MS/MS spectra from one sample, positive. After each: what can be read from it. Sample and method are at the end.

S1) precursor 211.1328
82.9905=5.3
99.0280=2.4
99.0797=5.3 <C6H11O+>
105.0336=31.1 <C7H5O+>
109.1015=3.2
113.0566=2.5
121.1005=3.7
123.0753=2.9
123.1143=3.5
124.0818=3.3
135.1159=7.3 <C10H15+>
137.0967=3.9
139.0520=3.5
145.0191=2.9
149.0199=2.7
149.0591=100.0 <C9H9O2+>
150.0622=7.7
195.0789=2.8
197.0110=2.5
205.0394=3.6
209.1518=2.8
211.1340=17.2 <precursor>
Annotation: Ion formula C12H19O3+; adduct and structure open. This scan alone may not settle the call. Confidence 0.95. Retention 4.3 min.

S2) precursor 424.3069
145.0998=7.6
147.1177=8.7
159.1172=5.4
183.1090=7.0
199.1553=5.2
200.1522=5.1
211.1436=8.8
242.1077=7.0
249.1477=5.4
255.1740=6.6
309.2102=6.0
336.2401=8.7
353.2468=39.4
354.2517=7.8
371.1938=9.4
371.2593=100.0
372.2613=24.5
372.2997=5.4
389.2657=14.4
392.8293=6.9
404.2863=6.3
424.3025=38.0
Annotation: Ion formula C24H42NO5+; adduct and structure open. This scan alone may not settle the call. Retention 4.5 min.

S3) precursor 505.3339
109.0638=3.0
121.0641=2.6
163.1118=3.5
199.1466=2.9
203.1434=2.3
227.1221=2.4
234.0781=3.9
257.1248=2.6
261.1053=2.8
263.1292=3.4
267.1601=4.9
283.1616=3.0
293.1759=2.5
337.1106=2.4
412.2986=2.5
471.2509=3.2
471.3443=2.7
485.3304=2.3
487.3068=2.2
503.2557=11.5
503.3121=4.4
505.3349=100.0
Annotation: Ion formula C24H50NaO9+; adduct and structure open. This ion alone may not settle the call. Retention 4.3 min.

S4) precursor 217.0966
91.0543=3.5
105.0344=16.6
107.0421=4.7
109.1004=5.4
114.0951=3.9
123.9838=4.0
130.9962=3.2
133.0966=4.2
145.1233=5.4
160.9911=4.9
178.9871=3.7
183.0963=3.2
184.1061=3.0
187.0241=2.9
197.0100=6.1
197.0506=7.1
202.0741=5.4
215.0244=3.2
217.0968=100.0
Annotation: Ion formula C12H13N2O2+; adduct and structure open. This scan alone may not settle the call. Retention 4.3 min.

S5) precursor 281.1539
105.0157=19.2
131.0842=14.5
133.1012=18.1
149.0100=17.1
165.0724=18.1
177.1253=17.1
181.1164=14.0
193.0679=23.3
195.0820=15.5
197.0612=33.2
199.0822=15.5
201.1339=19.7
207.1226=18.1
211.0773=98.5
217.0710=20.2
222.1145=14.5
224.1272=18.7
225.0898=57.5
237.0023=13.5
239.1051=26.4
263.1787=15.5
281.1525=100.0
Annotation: Best ion formula, uncertain: C19H21O2+. Retention 4.4 min.

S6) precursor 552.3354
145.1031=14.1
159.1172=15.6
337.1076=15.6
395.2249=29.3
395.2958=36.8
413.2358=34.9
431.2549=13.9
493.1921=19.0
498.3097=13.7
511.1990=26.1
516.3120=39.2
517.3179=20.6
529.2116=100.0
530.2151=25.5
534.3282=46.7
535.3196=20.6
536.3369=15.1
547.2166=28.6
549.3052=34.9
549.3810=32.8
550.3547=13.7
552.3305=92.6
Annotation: Best ion formula, uncertain: C30H50NO6S+. Retention 4.5 min.

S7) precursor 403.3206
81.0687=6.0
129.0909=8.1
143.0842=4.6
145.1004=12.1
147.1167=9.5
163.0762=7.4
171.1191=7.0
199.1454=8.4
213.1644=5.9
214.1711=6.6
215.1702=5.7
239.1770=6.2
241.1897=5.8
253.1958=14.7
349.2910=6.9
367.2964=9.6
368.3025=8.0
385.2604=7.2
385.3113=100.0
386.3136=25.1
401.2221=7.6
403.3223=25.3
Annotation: Ion formula C26H43O3+; adduct and structure open. This scan alone may not settle the call. Retention 4.4 min.

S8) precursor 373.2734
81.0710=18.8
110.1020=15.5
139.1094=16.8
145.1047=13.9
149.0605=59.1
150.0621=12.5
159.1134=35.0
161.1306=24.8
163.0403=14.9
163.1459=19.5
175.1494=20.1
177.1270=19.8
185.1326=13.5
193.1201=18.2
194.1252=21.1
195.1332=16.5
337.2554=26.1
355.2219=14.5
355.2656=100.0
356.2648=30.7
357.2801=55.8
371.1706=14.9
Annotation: Ion formula C24H37O3+; adduct and structure open. Retention 4.4 min.

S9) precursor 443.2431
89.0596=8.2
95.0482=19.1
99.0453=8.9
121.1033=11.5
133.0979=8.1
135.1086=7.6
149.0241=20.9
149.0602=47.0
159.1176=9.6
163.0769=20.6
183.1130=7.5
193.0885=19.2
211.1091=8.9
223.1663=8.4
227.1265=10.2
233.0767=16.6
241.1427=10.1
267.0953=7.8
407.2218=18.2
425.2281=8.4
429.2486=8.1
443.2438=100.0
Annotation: Best ion formula, uncertain: C26H35O6+. Retention 4.4 min.

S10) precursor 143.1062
81.0701=4.2 <C6H9+>
83.0773=4.7
85.0644=3.3 <C5H9O+>
97.0925=5.0
99.0446=4.7 <C5H7O2+>
125.0964=5.2 <C8H13O+>
143.1068=100.0 <precursor>
Annotation: C8H15O2+; most likely C8H14O2 as [M+H]+. No structure assigned. Confidence 0.70. Retention 4.3 min.
Structure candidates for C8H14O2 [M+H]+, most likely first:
  CCCC1CCCC(=O)O1: 0.29
  something else: 0.71

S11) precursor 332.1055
81.0676=2.9
83.0493=2.7
105.0338=7.0 <C7H5O+>
135.1076=2.1
140.0141=38.4
142.0114=2.4
149.0589=100.0 <C9H9O2+>
150.0603=6.1
160.0255=2.0
177.0299=29.1 <C7H10ClO3+>
178.0362=4.0
192.0454=2.1
195.0422=4.6
267.0552=2.1
276.0469=3.4
276.1739=2.0
277.2191=2.4
289.2193=2.9
295.2246=3.5
298.1147=2.2
332.1048=86.7 <precursor>
Annotation: Best ion formula, uncertain: C18H19ClNO3+. This scan alone may not settle the call. Confidence 0.77. Retention 4.3 min.

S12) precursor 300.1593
84.0803=11.9 <C5H10N+>
86.0958=12.5 <C5H12N+>
112.0757=65.6 <C6H10NO+>
115.0536=5.0 <C9H7+>
138.0925=8.7
141.0706=33.9
142.0700=7.1
143.0793=5.1
155.0584=5.6
164.1100=12.3
169.0642=62.2 <C12H9O+>
170.0695=12.5
173.0594=7.6 <C11H9O2+>
187.0733=10.1
188.0758=5.8
197.0599=31.7 <C13H9O2+>
211.0765=13.9
215.0260=5.0
215.0693=37.3 <C13H11O3+>
224.1283=4.7 <C12H18NO3+>
281.1537=6.3
300.1593=100.0 <precursor>
Annotation: C18H22NO3+; most likely C18H21NO3 as [M+H]+. No structure assigned. Confidence 0.88. Retention 4.4 min.
Structure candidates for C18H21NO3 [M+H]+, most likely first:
  O=C(CC=CC=Cc1ccc2c(c1)OCO2)N1CCCCC1: 0.06
  CC(C=CC(=O)N1CCCCC1)=Cc1ccc2c(c1)OCO2: 0.04
  something else: 0.90

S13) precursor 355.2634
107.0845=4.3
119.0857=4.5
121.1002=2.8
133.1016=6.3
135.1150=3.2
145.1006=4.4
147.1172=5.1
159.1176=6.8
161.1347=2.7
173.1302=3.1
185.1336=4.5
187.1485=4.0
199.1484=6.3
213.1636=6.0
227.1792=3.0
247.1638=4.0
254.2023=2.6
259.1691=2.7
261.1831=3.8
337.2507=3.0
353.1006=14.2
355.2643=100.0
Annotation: Losses from the precursor: H2O to 337.2507. By mass alone: 145.1006 C11H13+. Retention 4.5 min.

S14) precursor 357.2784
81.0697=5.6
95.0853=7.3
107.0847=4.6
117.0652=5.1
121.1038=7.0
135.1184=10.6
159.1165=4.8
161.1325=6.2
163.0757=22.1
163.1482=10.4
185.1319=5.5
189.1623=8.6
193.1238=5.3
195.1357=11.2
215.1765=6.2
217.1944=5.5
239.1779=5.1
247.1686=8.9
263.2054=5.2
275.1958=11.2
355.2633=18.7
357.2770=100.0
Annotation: Ion formula C24H37O2+; adduct and structure open. Retention 4.4 min.

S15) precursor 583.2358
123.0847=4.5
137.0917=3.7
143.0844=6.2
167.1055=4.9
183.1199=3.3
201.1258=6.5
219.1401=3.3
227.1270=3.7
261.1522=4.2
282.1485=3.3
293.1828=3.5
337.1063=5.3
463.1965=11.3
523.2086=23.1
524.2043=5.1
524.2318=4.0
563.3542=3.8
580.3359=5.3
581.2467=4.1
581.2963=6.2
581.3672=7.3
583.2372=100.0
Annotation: Ion formula C26H40NaO13+; adduct and structure open. This scan alone may not settle the call. Retention 4.4 min.

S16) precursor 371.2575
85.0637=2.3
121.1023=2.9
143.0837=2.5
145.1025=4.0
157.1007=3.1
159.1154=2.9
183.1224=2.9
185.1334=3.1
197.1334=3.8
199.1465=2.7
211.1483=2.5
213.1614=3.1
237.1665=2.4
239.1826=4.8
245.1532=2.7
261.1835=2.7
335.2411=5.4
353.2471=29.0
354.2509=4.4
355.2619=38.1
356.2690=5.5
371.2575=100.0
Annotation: Ion formula C24H35O3+; adduct and structure open. This scan alone may not settle the call. Retention 4.5 min.

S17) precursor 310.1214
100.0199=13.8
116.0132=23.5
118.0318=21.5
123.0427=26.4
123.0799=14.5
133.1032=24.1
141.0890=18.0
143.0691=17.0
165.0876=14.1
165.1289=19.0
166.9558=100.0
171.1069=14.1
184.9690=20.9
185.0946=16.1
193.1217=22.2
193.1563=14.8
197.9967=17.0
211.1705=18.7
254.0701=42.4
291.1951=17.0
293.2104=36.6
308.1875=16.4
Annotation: By mass alone: 123.0799 C8H11O+. Retention 4.4 min.

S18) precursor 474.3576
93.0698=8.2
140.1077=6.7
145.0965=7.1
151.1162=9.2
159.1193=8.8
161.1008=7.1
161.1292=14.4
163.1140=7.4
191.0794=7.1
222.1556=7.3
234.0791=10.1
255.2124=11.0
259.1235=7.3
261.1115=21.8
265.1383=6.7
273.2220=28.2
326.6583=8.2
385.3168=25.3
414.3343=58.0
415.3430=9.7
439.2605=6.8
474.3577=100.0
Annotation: Ion formula C29H48NO4+; adduct and structure open. Retention 4.4 min.

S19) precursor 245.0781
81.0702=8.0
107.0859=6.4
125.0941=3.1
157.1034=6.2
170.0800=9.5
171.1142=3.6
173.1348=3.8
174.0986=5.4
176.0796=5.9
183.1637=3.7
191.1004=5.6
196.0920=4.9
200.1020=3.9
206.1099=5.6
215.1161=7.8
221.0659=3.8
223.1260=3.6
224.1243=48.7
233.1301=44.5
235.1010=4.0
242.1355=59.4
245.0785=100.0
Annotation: Best ion formula, uncertain: C12H14NaO4+. This scan alone may not settle the call. Some main peaks are unassigned, so the spectrum may be mixed. Retention 4.5 min.

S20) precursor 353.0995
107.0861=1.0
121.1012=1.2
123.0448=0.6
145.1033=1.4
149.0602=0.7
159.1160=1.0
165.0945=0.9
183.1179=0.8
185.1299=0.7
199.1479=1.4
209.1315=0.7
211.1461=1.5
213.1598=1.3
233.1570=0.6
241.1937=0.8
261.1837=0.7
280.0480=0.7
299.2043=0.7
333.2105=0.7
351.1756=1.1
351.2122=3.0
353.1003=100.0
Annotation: Best ion formula, uncertain: C18H18NaO6+. This scan alone may not settle the call. Retention 4.5 min.

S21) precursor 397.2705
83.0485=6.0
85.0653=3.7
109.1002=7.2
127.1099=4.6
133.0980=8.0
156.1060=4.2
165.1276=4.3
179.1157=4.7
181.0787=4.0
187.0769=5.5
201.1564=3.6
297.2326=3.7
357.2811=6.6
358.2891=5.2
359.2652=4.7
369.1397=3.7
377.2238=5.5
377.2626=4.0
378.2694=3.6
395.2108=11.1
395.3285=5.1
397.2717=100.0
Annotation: Best ion formula, uncertain: C24H38NaO3+. This scan alone may not settle the call. Retention 4.5 min.

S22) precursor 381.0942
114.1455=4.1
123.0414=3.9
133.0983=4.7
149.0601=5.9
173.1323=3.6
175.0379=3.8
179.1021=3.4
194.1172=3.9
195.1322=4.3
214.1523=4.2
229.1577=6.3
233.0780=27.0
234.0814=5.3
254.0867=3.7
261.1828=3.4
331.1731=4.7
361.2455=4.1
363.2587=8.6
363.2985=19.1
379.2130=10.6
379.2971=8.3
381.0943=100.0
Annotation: Best ion formula, uncertain: C19H18NaO7+. Retention 4.3 min.

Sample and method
Organism or sample type: Homo sapiens
MS platform: maXis
Preparation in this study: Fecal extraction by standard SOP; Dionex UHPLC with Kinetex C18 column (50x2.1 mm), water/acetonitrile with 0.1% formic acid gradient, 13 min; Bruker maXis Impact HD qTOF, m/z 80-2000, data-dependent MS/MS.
This injection: material: feces
Dataset: Danone fermentation study
